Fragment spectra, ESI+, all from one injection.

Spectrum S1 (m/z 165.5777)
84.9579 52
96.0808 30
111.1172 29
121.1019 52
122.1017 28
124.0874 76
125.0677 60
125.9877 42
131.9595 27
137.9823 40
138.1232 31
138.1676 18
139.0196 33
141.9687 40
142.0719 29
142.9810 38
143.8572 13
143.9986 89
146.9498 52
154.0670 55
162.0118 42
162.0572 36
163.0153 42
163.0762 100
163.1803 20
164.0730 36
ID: Unknown. tR 4.4 min.

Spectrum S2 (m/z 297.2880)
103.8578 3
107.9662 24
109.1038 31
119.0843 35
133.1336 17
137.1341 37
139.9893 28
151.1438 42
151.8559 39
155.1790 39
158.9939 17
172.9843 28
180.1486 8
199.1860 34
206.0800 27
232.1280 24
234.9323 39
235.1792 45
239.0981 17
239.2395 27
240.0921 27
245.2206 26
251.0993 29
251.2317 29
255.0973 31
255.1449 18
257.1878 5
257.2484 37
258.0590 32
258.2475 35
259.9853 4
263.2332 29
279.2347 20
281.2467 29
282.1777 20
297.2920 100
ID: Small ions: 155.1790 C11H23+, 133.1336 C6H17N2O+. tR 7.0 min.

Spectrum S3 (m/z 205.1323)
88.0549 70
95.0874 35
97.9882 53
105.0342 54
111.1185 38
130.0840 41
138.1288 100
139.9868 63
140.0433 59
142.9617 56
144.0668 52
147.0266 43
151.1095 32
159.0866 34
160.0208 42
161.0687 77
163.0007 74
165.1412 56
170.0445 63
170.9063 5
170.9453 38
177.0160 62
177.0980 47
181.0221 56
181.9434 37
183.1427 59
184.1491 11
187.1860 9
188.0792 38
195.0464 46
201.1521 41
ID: Best ion formula, uncertain: C10H18N2NaO+. This ion alone may not settle the call. Some main peaks are unassigned, so the spectrum may be mixed. tR 4.5 min.

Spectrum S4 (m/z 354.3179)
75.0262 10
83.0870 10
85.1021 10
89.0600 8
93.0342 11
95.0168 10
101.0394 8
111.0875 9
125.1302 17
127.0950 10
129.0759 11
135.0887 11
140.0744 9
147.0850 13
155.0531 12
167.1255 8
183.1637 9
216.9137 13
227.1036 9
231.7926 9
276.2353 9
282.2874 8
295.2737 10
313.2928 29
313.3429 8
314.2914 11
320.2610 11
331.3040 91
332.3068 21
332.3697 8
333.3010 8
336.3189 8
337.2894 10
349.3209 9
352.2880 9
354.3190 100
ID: Neutral losses: NH3 to 337.2894. Small ions: 101.0394 C8H5+, 89.0600 C4H9O2+, 85.1021 C6H13+, 83.0870 C6H11+. tR 8.4 min.

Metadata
Sample origin: Pan troglodytes
Instrument: maXis
Preparation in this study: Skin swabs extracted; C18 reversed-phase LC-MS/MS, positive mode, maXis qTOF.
Material: skin swab
Method: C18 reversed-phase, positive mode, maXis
Data set: Skin of the Hadza - C18-LC-MS/MS Positive Polarity
Tags: food, honey, plants, environment
Accession: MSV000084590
